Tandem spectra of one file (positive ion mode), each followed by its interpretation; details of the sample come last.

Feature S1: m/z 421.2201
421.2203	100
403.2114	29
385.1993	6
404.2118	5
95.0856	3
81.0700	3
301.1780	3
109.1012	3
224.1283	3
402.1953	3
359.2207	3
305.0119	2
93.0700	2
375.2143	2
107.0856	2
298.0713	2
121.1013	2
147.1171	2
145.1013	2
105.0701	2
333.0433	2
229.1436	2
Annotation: Likely formula C21H34O7 ([M+Na]+, ion C21H34NaO7+). Retention time: 4.4 min.

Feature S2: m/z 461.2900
425.2684	100 C27H37O4+ (2 H2O lost)
461.2903	84 precursor
443.2789	52 C27H39O5+ (H2O lost)
407.2581	49 C27H35O3+ (3 H2O lost)
283.1696	33 C19H23O2+
85.0648	27 C5H9O+
113.0598	23 C6H9O2+
426.2720	20
301.1799	17 C19H25O3+
337.2159	15
311.2005	15 C21H27O2+
123.0805	14 C8H11O+
265.1592	14
389.2478	12 C27H33O2+ (H8O4 lost)
444.2823	10
179.0704	10 C10H11O3+
408.2613	9
313.2163	9 C21H29O2+
67.0544	8 C5H7+
95.0857	7 C7H11+
173.0963	7 C12H13O+
95.0491	7 C6H7O+
Annotation: Likely formula C27H40O6 ([M+H]+, ion C27H41O6+). Retention time: 4.4 min.

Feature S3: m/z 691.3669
196.0945	100 C8H15NNaO3+
357.1785	69 C18H26N2NaO4+
202.0839	14 C10H13NNaO2+
358.1816	7
197.0980	5
156.0785	3
Annotation: Tentative composition C36H52N4NaO8+. Likely class: Carboxylic acids and derivatives. Retention time: 4.4 min.

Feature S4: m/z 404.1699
199.1120	100 C14H15O+
386.1977	79
133.1013	37 C10H13+
385.2003	36
81.0700	35 C6H9+
198.0763	35 C9H12NO4+
363.0722	35
125.0598	34 C7H9O2+
171.1169	32 C13H15+
145.1013	31 C11H13+
119.0856	31 C9H11+
227.1056	31
344.1493	30 C19H22NO5+ (C2H4O2 lost)
159.0808	30 C11H11O+
236.0640	30
147.1169	28 C11H15+
107.0856	28 C8H11+
109.1013	28 C8H13+
95.0856	27 C7H11+
220.0607	26 C11H10NO4+
359.2209	26
134.0963	24 C9H12N+
Annotation: Tentative composition C21H26NO7+. This scan alone may not settle the call. Retention time: 4.4 min.

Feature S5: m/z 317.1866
134.0965	100 C9H12N+
128.1071	11 C7H14NO+
86.0965	8 C5H12N+
135.1000	5
273.0761	5
272.0808	4
156.1021	3
Annotation: Tentative composition C18H25N2O3+. Likely class: Carboxylic acids and derivatives. Retention time: 4.4 min.
Chance of each structure for C18H26N2O4 [M+H-H2O]+: Simplicilliumtide H, CCC(C)C(NC(C)=O)C(=O)N(C)C(Cc1ccccc1)C(=O)O: 34%; CC(=O)NC(CC(C)C)C(=O)N(C)C(Cc1ccccc1)C(=O)O (in silico): 6%; not listed: 60%

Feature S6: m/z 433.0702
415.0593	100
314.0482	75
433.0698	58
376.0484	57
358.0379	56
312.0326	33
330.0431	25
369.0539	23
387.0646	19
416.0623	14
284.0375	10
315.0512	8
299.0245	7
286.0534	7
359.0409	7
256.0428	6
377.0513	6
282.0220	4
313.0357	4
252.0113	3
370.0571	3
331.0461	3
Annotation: Reads as iron adduct ion (FeC18H21N2O7+). Retention time: 4.4 min.

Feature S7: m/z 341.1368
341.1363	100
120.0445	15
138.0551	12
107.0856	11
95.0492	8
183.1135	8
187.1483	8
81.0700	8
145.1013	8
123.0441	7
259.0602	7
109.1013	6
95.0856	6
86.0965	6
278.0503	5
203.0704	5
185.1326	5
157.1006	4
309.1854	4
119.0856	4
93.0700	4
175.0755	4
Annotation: Small ions: 145.1013 C11H13+, 138.0551 C7H8NO2+, 123.0441 C7H7O2+, 119.0856 C9H11+, 109.1013 C8H13+, 107.0856 C8H11+, 95.0856 C7H11+, 95.0492 C6H7O+, 93.0700 C7H9+, 86.0965 C5H12N+, 81.0700 C6H9+. Possible markers: 86.0965 (leucine or isoleucine immonium). Formula: undetermined. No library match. Retention time: 4.5 min.

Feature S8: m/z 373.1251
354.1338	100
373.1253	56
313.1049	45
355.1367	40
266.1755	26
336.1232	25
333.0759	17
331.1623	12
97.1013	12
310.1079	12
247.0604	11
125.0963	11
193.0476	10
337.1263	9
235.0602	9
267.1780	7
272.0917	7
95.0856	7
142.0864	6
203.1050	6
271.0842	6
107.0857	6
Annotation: Tentative composition C18H22NaO7+. This scan alone may not settle the call. Much of the strong signal is not assigned to this ion. Retention time: 4.5 min.

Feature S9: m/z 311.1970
311.1970	100 precursor
265.1913	39 C15H25N2O2+ (CH2O2 lost)
86.0965	38 C5H12N+
266.1735	12
220.1697	7 C14H22NO+ (C2H5NO3 lost)
283.2018	6 C15H27N2O3+ (CO lost)
138.1279	6 C9H16N+
293.2149	5
275.2013	5
206.1177	5 C12H16NO2+
156.1020	4 C8H14NO2+
81.0700	4 C6H9+
198.1128	4 C10H16NO3+
95.0856	3 C7H11+
121.1013	3 C9H13+
109.1013	3 C8H13+
178.1225	2 C11H16NO+
93.0700	2 C7H9+
170.0600	2 C11H8NO+
107.0856	2 C8H11+
99.0805	2 C6H11O+
225.1276	2
Annotation: Likely formula C16H26N2O4 ([M+H]+, ion C16H27N2O4+). Retention time: 4.5 min.

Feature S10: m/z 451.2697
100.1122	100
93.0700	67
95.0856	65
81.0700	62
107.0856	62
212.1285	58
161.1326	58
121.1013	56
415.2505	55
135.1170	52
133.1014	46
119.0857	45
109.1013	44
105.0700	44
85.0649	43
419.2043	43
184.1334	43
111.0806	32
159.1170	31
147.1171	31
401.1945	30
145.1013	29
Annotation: Small ions: 161.1326 C12H17+, 159.1170 C12H15+, 147.1171 C11H15+, 145.1013 C11H13+, 135.1170 C10H15+, 133.1014 C10H13+, 121.1013 C9H13+, 119.0857 C9H11+, 111.0806 C7H11O+, 109.1013 C8H13+, 107.0856 C8H11+, 105.0700 C8H9+, 100.1122 C6H14N+, 95.0856 C7H11+, 93.0700 C7H9+, 85.0649 C5H9O+, 81.0700 C6H9+. Formula candidates: C26H35N4O3+ 0.22. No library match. Retention time: 4.5 min.

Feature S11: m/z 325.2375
81.0700	100 C6H9+
95.0856	83 C7H11+
121.1013	78 C9H13+
133.1013	67 C10H13+
93.0700	63 C7H9+
119.0856	63 C9H11+
107.0856	55 C8H11+
105.0700	53 C8H9+
147.1170	52 C11H15+
145.1012	46 C11H13+
99.0805	45 C6H11O+
149.1326	45 C11H17+
159.1169	40 C12H15+
275.2009	40 C18H27O2+ (CH6O2 lost)
131.0856	39 C10H11+
67.0544	37 C5H7+
239.1797	36 C18H23+ (CH10O4 lost)
135.1169	35 C10H15+
91.0543	35 C7H7+
79.0543	34 C6H7+
109.1013	34 C8H13+
257.1902	34 C18H25O+ (CH8O3 lost)
Annotation: Likely formula C19H32O4 ([M+H]+, ion C19H33O4+). Retention time: 4.5 min.

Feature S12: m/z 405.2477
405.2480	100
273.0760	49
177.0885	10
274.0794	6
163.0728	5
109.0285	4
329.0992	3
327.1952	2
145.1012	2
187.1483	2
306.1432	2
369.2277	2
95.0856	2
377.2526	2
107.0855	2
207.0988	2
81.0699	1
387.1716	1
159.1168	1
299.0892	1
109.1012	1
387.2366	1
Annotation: The ion is C19H34N4NaO4+. This ion alone may not settle the call. Retention time: 4.5 min.

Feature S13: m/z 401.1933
401.1927	100 precursor
266.1753	30
235.0603	29 C12H11O5+
261.1464	21 C14H22NaO3+
247.1672	16 C14H24NaO2+
151.0391	12 C8H7O3+
97.1013	11 C7H13+
156.1020	9
125.0962	8 C8H13O+
95.0856	7 C7H11+
383.0877	7
267.1782	7
337.0823	7
107.0856	7 C8H11+
245.1521	7 C14H22NaO2+
237.0799	6
81.0700	6 C6H9+
93.0700	6 C7H9+
355.2231	6
121.1013	6 C9H13+
383.2598	5
142.0865	5
Annotation: Likely formula C21H30O6 ([M+Na]+, ion C21H30NaO6+). Retention time: 4.5 min.

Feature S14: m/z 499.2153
177.0885	100 C9H14NaO2+
163.0728	81 C8H12NaO2+
329.0994	67
199.1330	54 C11H19O3+
207.0990	47 C10H16NaO3+
391.1360	44
405.1515	34
338.1686	29
361.1255	25
109.0285	17 C6H5O2+
299.0892	17
331.1153	12
135.0806	11 C9H11O+
343.1152	11
165.0661	10
255.0988	10
225.0846	10
123.0553	9
375.1407	9
167.0340	9 C8H7O4+
481.1985	8
195.0768	8
Annotation: Tentative composition C22H36NaO11+. This ion alone may not settle the call. Retention time: 4.5 min.

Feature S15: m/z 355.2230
266.1753	100 C15H24NO3+ (C3H7NO2 lost)
97.1013	79 C7H13+
125.0962	51 C8H13O+
142.0864	42 C7H12NO2+
167.1431	36 C11H19O+
284.1858	19 C15H26NO4+ (C3H5NO lost)
140.0707	18 C7H10NO2+
238.1804	18 C14H24NO2+
152.1071	16 C9H14NO+
141.0659	15 C6H9N2O2+
170.1176	12 C9H16NO2+
161.0922	12 C6H13N2O3+
257.1133	11 C11H17N2O5+ (C7H14 lost)
55.0546	10 C4H7+
355.2261	9 precursor
115.0868	9 C5H11N2O+
267.1785	9
114.0915	9 C6H12NO+
95.0856	8 C7H11+
203.0703	8
198.1128	8 C10H16NO3+
69.0700	8 C5H9+
Annotation: Likely formula C18H30N2O5 ([M+H]+, ion C18H31N2O5+). Retention time: 4.5 min.
Chance of each structure for C18H30N2O5 [M+H]+: CCC(C)C1OC(=O)C(C)NC(=O)CN(C)C(=O)C(C)(C)C(=O)C1C: 20%; not listed: 80%

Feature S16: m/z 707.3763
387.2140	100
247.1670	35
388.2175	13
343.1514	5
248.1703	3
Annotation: Formula candidates: C39H56NaO10+ 0.62. Top candidate: [M+Na]+ of C39H56O10. Under C39H56NaO10+: peaks explained: 387.2140 C21H32NaO5+, 343.1514 C18H24NaO5+, 247.1670 C14H24NaO2+. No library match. Retention time: 4.5 min.

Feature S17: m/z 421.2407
177.0884	100 C7H9N6+
207.0990	90 C8H11N6O+
283.1515	48
253.1409	7
329.1937	5 C13H25N6O4+ (C3H8O3 lost)
208.1024	4
178.0926	4
301.1621	4
284.1548	3
359.2040	3
Annotation: [M+H]+ of C16H32N6O7, probably COCOCN(COC)c1nc(N(COC)COC)nc(N(COC)COC)n1. Likely class: Organonitrogen compounds. Retention time: 4.5 min.
Chance of each structure for C16H32N6O7 [M+H]+: COCOCN(COC)c1nc(N(COC)COC)nc(N(COC)COC)n1: 76%; not listed: 24%

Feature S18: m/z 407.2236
207.0990	100 C8H11N6O+
177.0884	86 C7H9N6+
283.1515	40
163.0727	34 C6H7N6+
269.1357	19
239.1251	14
253.1410	13
301.1619	7 C11H21N6O4+
109.1012	6 C8H13+
208.1027	5
329.2131	5
315.1779	4
119.0856	4
178.0926	3
189.1638	3
81.0700	3
284.1540	3
249.1477	3
231.1386	3
311.2003	3
123.0442	3
133.1014	3
Annotation: Likely formula C15H30N6O7 ([M+H]+, ion C15H31N6O7+). Retention time: 4.5 min.
Chance of each structure for C15H30N6O7 [M+H]+: COCOCN(COC)c1nc(N(CO)COC)nc(N(COC)COC)n1: 49%; not listed: 51%

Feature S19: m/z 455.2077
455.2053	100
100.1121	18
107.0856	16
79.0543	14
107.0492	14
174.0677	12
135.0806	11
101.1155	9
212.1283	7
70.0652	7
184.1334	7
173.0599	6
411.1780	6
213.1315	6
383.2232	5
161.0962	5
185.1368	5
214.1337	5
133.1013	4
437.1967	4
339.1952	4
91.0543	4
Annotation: Mass differences fit H2O to 437.1967. Formula candidates: C27H27N4O3+ 0.71. Top candidate: [M+H]+ of C27H26N4O3. Under C27H27N4O3+: main product ions: 437.1967 C27H25N4O2+, 383.2232 C25H27N4+, 214.1337 C13H16N3+, 212.1283 C11H18NO3+, 184.1334 C10H18NO2+, 173.0599 C11H9O2+, 161.0962 C11H13O+, 135.0806 C9H11O+, 133.1013 C10H13+, 107.0856 C8H11+, 107.0492 C7H7O+, 100.1121 C6H14N+, 91.0543 C7H7+, 79.0543 C6H7+, 70.0652 C4H8N+. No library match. Retention time: 4.5 min.

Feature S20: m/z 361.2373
344.0587	100
123.0441	71 C7H7O2+
263.1642	58 C16H23O3+ (C6H10O lost)
109.0999	54
95.0479	53
81.0688	44
207.1745	42 C14H23O+
177.0885	39
155.0704	36 C8H11O3+
361.2386	35 precursor
107.0843	35
235.1324	34 C14H19O3+
99.0793	31
187.1482	30 C14H19+
231.1380	30 C15H19O2+
178.0924	27
119.0856	27 C9H11+
203.1432	24 C14H19O+
145.1013	23 C11H13+
95.0843	23
311.2007	23 C21H27O2+ (CH6O2 lost)
343.1898	23
Annotation: The ion is C22H33O4+. Retention time: 4.6 min.

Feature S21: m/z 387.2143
387.2137	100 precursor
247.1670	58 C14H24NaO2+
58.0655	6
248.1703	6
358.2125	4
132.0808	4
256.1810	3
302.1863	3
245.1048	2
163.0366	2
189.1024	2
155.1543	2
188.0707	1
217.0970	1
Annotation: Likely formula C21H32O5 ([M+Na]+, ion C21H32NaO5+). Retention time: 4.6 min.
Chance of each structure for C21H32O5 [M+Na]+: Talarolutin B, CC1CC(=O)C2=C(O1)OC1(C)CCC3C(C)(C)C(O)CC(O)C3(C)C1C2: 14%; Tricycloalternarene 6a, CC(CCC(O)C(C)(C)O)C1=CCC2(C)OC3=C(CC12)C(=O)CCC3O: 3%; Tricycloalternarene 6b, CC(CCC(O)C(C)(C)O)C1=CCC2(C)OC3=C(CC12)C(=O)C(O)CC3: 3%; not listed: 80%

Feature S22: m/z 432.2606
415.2338	100 C22H31N4O4+ (NH3 lost)
312.1707	87 C18H22N3O2+
58.0649	80 C3H8N+
358.0380	55
415.0594	52
302.1501	38 C16H20N3O3+
376.0485	35
199.1444	32 C10H19N2O2+
369.0536	30
171.1492	27 C9H19N2O+
238.1550	24 C12H20N3O2+
256.1809	24 C16H22N3+
217.0973	24 C12H13N2O2+
330.1808	19 C18H24N3O3+
416.2374	18
358.2123	17 C20H28N3O3+ (C2H6N2O lost)
189.1026	17 C11H13N2O+
313.1748	11
387.0652	10
115.0866	10 C5H11N2O+
314.0485	9
210.1601	8 C11H20N3O+
Annotation: Tentatively Tentoxin, CC(C)CC1NC(=O)C(C)N(C)C(=O)CNC(=O)C(=Cc2ccccc2)N(C)C1=O or a related isomer (C22H30N4O4, [M+NH4]+). Likely class: Carboxylic acids and derivatives. Retention time: 4.6 min.
Chance of each structure for C22H30N4O4 [M+NH4]+: Tentoxin, CC(C)CC1NC(=O)C(C)N(C)C(=O)CNC(=O)C(=Cc2ccccc2)N(C)C1=O: 66%; not listed: 34%

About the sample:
Instrument: Q Exactive
This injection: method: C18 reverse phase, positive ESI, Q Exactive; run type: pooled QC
Dataset: Chemical and Genetic Fungal Diversity
